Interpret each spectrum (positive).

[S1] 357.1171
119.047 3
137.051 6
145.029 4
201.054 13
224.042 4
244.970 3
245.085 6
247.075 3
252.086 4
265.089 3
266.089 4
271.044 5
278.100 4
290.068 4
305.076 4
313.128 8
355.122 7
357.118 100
Composition C16H21O9+; not identified further. This scan alone may not settle the call. Observed at 123 s.

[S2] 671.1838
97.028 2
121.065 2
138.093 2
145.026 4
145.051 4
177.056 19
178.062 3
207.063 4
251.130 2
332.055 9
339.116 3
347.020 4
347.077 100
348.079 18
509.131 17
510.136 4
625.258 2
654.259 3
C29H35O18+; most likely C29H34O18 as [M+H]+. No structure assigned. Observed at 135 s.
Assigned peaks: 177.056 C10H9O3+; 347.077 C17H15O8+; 509.131 C23H25O13+
Candidates for C29H34O18 [M+H]+, with the chance of each: COc1cc(-c2oc3cc(O)c(OC)c(O)c3c(=O)c2OC2OC(COC3OC(CO)C(O)C(O)C3O)C(O)C(O)C2O)ccc1O: 8%; Limocitrin 3-O-sophoroside, COc1cc(-c2oc3c(OC)c(O)cc(O)c3c(=O)c2OC2OC(CO)C(O)C(O)C2OC2OC(CO)C(O)C(O)C2O)ccc1O: 3%; COc1cc(-c2oc3c(OC)c(O)cc(O)c3c(=O)c2OC2OC(COC3OC(CO)C(O)C(O)C3O)C(O)C(O)C2O)ccc1O (in silico): 3%; other: 86%

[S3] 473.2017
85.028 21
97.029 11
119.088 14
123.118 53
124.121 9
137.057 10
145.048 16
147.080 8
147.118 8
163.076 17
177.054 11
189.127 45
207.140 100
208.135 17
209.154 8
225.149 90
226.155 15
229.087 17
C22H33O11+; most likely C22H32O11 as [M+H]+. No structure assigned. Observed at 130 s.
Assigned peaks: 85.028 C4H5O2+; 97.029 C5H5O2+; 123.118 C9H15+; 147.080 C10H11O+; 147.118 C11H15+; 163.076 C10H11O2+; 177.054 C10H9O3+; 189.127 C13H17O+; 207.140 C13H19O2+; 209.154 C13H21O2+; 225.149 C13H21O3+; 229.087 C14H13O3+

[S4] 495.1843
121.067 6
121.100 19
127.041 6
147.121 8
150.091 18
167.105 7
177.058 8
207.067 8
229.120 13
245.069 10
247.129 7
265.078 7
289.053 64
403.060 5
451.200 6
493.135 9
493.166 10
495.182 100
Best ion formula, uncertain: C22H32NaO11+. Observed at 131 s.
Assigned peaks: 121.067 C8H9O+; 167.105 C8H16NaO2+; 207.067 C11H11O4+; 229.120 C13H18NaO2+; 289.053 C9H14NaO9+; 495.182 C22H32NaO11+ precursor

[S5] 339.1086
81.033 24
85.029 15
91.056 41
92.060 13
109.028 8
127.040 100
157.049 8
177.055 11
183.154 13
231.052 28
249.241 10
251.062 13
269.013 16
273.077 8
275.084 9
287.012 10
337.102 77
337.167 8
Best ion formula, uncertain: C16H19O8+. Observed at 130 s.
Assigned peaks: 81.033 C5H5O+; 85.029 C4H5O2+; 91.056 C7H7+; 109.028 C6H5O2+; 127.040 C6H7O3+; 157.049 C7H9O4+; 177.055 C10H9O3+; 231.052 C9H11O7+; 273.077 C15H13O5+ loss of CH6O3

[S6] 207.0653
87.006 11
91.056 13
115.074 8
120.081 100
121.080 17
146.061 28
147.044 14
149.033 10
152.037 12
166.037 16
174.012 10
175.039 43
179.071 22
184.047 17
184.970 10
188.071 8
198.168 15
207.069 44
Losses from the precursor: CO to 179.071, CH4O to 175.039, C2H4O2 to 147.044. Small ions: 91.056 C7H7+. Observed at 118 s.

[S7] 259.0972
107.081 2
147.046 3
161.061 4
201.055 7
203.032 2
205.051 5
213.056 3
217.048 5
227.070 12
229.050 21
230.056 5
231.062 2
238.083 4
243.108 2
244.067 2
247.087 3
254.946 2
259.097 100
[M+H]+ of C15H14O4; a weak lead is Xanthoxyletin, COc1c2c(cc3oc(=O)ccc13)OC(C)(C)C=C2 or something close to it. Observed at 122 s.
Assigned peaks: 161.061 C10H9O2+ loss of C5H6O2; 201.055 C12H9O3+ loss of C3H6O; 205.051 C11H9O4+ loss of C4H6; 213.056 C13H9O3+ loss of C2H6O; 217.048 C12H9O4+ loss of C3H6; 227.070 C14H11O3+ loss of CH4O; 229.050 C13H9O4+ loss of C2H6; 259.097 C15H15O4+ precursor
Candidates for C15H14O4 [M+H]+, with the chance of each: Xanthoxyletin, COc1c2c(cc3oc(=O)ccc13)OC(C)(C)C=C2: 8%; 4-methoxy-8,8-dimethylpyrano[2,3-f]chromen-2-one, COc1cc(=O)oc2c3c(ccc12)OC(C)(C)C=C3: 8%; 5-Methoxyseselin, COc1cc2c(c3oc(=O)ccc13)C=CC(C)(C)O2: 7%; Alloxanthoxyletin, COc1cc2oc(=O)ccc2c2c1C=CC(C)(C)O2: 5%; Luvangetin, COc1c2c(cc3ccc(=O)oc13)C=CC(C)(C)O2: 4%; other: 68%

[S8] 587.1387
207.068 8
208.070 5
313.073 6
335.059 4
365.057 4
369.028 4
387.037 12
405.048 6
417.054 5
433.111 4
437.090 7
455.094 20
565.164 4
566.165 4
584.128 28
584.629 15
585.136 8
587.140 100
C26H28NaO14+; most likely C26H28O14 as [M+Na]+. No structure assigned. Observed at 136 s.

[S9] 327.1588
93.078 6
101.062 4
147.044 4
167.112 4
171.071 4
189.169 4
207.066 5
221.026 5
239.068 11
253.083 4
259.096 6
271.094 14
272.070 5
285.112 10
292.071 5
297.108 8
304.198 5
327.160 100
Best ion formula, uncertain: C20H23O4+. Observed at 124 s.

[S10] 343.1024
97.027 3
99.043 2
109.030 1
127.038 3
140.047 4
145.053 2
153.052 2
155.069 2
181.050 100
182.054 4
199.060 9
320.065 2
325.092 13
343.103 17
[M+H-H2O]+ of C15H20O10; a weak lead is COc1cc(C(=O)OCC2OC(O)C(O)C(O)C2O)cc(OC)c1O or something close to it. Likely class: Tannins. Observed at 139 s.
Assigned peaks: 181.050 C9H9O4+; 199.060 C9H11O5+; 325.092 C15H17O8+ loss of H2O; 343.103 C15H19O9+ precursor
Candidates for C15H20O10 [M+H-H2O]+, with the chance of each: COc1cc(C(=O)OCC2OC(O)C(O)C(O)C2O)cc(OC)c1O: 58%; Benzoic acid + 1O, 2MeO, O-Hex, COc1cc(C(=O)OC2OC(CO)C(O)C(O)C2O)cc(OC)c1O: 5%; other: 37%

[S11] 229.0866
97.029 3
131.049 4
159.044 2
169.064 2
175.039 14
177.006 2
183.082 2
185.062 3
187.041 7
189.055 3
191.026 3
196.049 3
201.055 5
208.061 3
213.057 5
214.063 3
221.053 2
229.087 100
C14H13O3+; most likely C14H12O3 as [M+H]+. No structure assigned. Observed at 121 s.
Assigned peaks: 97.029 C5H5O2+; 131.049 C9H7O+ loss of C5H6O2; 159.044 C10H7O2+ loss of C4H6O; 169.064 C12H9O+ loss of C2H4O2; 175.039 C10H7O3+ loss of C4H6; 183.082 C13H11O+ loss of CH2O2; 185.062 C12H9O2+ loss of C2H4O; 189.055 C11H9O3+ loss of C3H4; 201.055 C12H9O3+ loss of C2H4; 213.057 C13H9O3+ loss of CH4; 229.087 C14H13O3+ precursor
Candidates for C14H12O3 [M+H]+, with the chance of each: Seselin, CC1(C)C=Cc2c(ccc3ccc(=O)oc23)O1: 18%; Xanthyletin, CC1(C)C=Cc2cc3ccc(=O)oc3cc2O1: 11%; other: 71%

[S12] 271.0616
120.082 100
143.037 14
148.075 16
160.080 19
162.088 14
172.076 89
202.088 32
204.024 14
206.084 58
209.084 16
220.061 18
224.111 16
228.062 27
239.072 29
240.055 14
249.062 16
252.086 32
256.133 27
Small ions: 120.082 C8H10N+. Commonly read as 120.082 (phenylalanine immonium), though other structures fit. Observed at 121 s.

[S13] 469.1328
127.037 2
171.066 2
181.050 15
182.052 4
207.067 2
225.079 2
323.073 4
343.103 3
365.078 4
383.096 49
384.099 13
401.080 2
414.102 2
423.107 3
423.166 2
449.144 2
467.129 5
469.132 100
Best ion formula, uncertain: C21H25O12+. This scan alone may not settle the call. Observed at 139 s.
Assigned peaks: 181.050 C9H9O4+; 207.067 C11H11O4+; 343.103 C15H19O9+; 383.096 C17H19O10+ loss of C4H6O2
Candidates for C21H24O12 [M+H]+, with the chance of each: COc1cc(C(=O)OCC2OC(Oc3cc(O)cc(O)c3)C(O)C(O)C2O)cc(OC)c1O: 28%; COc1cc(C(=O)OCC2OC(Oc3ccc(O)cc3O)C(O)C(O)C2O)cc(OC)c1O: 7%; other: 65%

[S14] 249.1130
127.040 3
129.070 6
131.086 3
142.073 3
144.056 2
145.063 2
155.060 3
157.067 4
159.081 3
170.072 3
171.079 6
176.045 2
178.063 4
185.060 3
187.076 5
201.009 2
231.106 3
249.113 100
Composition C14H17O4+; not identified further. Observed at 131 s.

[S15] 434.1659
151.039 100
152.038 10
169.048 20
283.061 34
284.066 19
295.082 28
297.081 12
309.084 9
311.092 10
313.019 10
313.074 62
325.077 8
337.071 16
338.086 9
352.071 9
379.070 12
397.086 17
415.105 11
Best ion formula, uncertain: C18H28NO11+. Observed at 138 s.

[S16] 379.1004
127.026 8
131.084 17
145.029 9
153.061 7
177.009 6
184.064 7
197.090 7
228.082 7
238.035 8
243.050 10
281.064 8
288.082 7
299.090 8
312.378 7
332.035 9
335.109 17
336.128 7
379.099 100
Composition C16H20NaO9+; not identified further. This ion alone may not settle the call. Observed at 131 s.

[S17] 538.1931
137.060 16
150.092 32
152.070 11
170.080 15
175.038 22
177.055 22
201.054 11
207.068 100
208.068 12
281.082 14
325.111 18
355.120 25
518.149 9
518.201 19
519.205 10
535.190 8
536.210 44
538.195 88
C25H32NO12+; most likely C25H31NO12 as [M+H]+. No structure assigned. This scan alone may not settle the call. Observed at 123 s.
Assigned peaks: 137.060 C8H9O2+; 150.092 C9H12NO+; 152.070 C8H10NO2+; 177.055 C10H9O3+; 201.054 C12H9O3+; 281.082 C17H13O4+; 355.120 C20H19O6+; 538.195 C25H32NO12+ precursor
Candidates for C25H31NO12 [M+H]+, with the chance of each: COc1cc(C=CC(=O)OCC2OC(OCc3cnc(C)c(O)c3CO)C(O)C(O)C2O)cc(OC)c1O (in silico): 16%; other: 84%

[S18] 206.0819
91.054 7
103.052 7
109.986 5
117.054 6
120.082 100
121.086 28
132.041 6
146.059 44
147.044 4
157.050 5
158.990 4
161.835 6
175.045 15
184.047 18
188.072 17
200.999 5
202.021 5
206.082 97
C11H12NO3+; most likely C11H11NO3 as [M+H]+. No structure assigned. This scan alone may not settle the call. Observed at 119 s.
Assigned peaks: 91.054 C7H7+; 117.054 C5H9O3+ loss of C6H3N; 120.082 C8H10N+ loss of C3H2O3; 146.059 C9H8NO+ loss of C2H4O2; 147.044 C9H7O2+ loss of C2H5NO; 188.072 C11H10NO2+ loss of H2O; 206.082 C11H12NO3+ precursor

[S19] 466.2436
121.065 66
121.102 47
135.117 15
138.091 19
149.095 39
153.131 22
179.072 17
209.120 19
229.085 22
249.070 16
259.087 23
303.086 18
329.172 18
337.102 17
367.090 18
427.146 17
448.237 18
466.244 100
C24H36NO8+; most likely C24H35NO8 as [M+H]+. No structure assigned. This scan alone may not settle the call. Observed at 132 s.
Assigned peaks: 121.065 C8H9O+; 121.102 C9H13+; 135.117 C10H15+; 138.091 C8H12NO+; 149.095 C10H13O+; 179.072 C10H11O3+; 229.085 C14H13O3+; 448.237 C24H34NO7+ loss of H2O; 466.244 C24H36NO8+ precursor

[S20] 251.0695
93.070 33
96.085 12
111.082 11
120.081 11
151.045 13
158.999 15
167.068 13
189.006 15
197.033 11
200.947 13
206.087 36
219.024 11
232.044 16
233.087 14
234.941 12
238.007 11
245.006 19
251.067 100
Small ions: 111.082 C7H11O+, 93.070 C7H9+. Observed at 126 s.

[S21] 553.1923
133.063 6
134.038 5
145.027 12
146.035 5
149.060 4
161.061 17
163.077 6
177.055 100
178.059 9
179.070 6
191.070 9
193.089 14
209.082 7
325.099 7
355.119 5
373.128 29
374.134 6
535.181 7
C26H33O13+; most likely C26H32O13 as [M+H]+. No structure assigned. Observed at 127 s.
Assigned peaks: 149.060 C9H9O2+; 161.061 C10H9O2+; 163.077 C10H11O2+; 177.055 C10H9O3+; 179.070 C10H11O3+; 191.070 C11H11O3+; 209.082 C11H13O4+; 355.119 C20H19O6+; 373.128 C20H21O7+; 535.181 C26H31O12+ loss of H2O

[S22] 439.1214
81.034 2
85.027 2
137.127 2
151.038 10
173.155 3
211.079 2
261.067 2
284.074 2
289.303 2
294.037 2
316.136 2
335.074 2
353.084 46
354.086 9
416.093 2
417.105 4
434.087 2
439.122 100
C18H24NaO11+; most likely C18H24O11 as [M+Na]+. No structure assigned. Likely class: Tannins. This scan alone may not settle the call. Observed at 137 s.
Assigned peaks: 81.034 C5H5O+; 173.155 C10H21O2+; 335.074 C14H16NaO8+; 353.084 C14H18NaO9+ loss of C4H6O2; 439.122 C18H24NaO11+ precursor
Candidates for C18H24O11 [M+Na]+, with the chance of each: COc1cc(C(=O)OCC2OC(OC(C)(C)C(=O)O)C(O)C(O)C2O)ccc1O (in silico): 17%; other: 83%

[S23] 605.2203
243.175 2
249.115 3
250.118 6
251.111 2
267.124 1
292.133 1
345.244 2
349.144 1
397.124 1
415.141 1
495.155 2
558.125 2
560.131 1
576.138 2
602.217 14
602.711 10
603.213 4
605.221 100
Best ion formula, uncertain: C28H38NaO13+. Observed at 129 s.

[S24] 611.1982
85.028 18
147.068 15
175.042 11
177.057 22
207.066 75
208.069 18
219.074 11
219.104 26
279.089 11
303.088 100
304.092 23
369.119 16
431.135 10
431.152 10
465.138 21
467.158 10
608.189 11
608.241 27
Likely Hesperidin, COc1ccc(C2CC(=O)c3c(O)cc(OC4OC(COC5OC(C)C(O)C(O)C5O)C(O)C(O)C4O)cc3O2)cc1O or a close isomer (C28H34O15, [M+H]+). Observed at 133 s.
Assigned peaks: 85.028 C4H5O2+; 207.066 C11H11O4+; 219.104 C13H15O3+; 279.089 C14H15O6+; 303.088 C16H15O6+; 369.119 C17H21O9+; 431.135 C22H23O9+; 431.152 C26H23O6+; 465.138 C22H25O11+; 467.158 C22H27O11+
Candidates for C28H34O15 [M+H]+, with the chance of each: Hesperidin, COc1ccc(C2CC(=O)c3c(O)cc(OC4OC(COC5OC(C)C(O)C(O)C5O)C(O)C(O)C4O)cc3O2)cc1O: 29%; Neohesperidin, COc1ccc(C2CC(=O)c3c(O)cc(OC4OC(CO)C(O)C(O)C4OC4OC(C)C(O)C(O)C4O)cc3O2)cc1O: 10%; COc1ccc(C=CC(=O)c2c(O)cc(OC3OC(CO)C(O)C(O)C3OC3OC(C)C(O)C(O)C3O)cc2O)cc1O: 5%; Clematin, COc1cc(C2CC(=O)c3c(O)cc(OC4OC(COC5OC(C)C(O)C(O)C5O)C(O)C(O)C4O)cc3O2)ccc1O: 4%; other: 52%

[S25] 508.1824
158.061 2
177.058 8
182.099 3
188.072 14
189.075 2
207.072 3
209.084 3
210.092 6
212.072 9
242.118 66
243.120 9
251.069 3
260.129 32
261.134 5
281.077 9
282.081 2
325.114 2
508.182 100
C24H30NO11+; most likely C24H29NO11 as [M+H]+. No structure assigned. Observed at 128 s.
Assigned peaks: 188.072 C11H10NO2+; 210.092 C14H12NO+; 212.072 C13H10NO2+; 242.118 C15H16NO2+; 251.069 C16H11O3+; 260.129 C15H18NO3+; 508.182 C24H30NO11+ precursor

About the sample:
Sample origin: Citrus sinensis
MS platform: maXis 4G
Preparation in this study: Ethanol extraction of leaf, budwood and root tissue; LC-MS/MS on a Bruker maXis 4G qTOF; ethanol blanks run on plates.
This injection: setting: orchard grove; disease rating: 1; genotype: rootstock Swingle; strain: Hamlin scion; material: Budwood; extract: ethanol
Data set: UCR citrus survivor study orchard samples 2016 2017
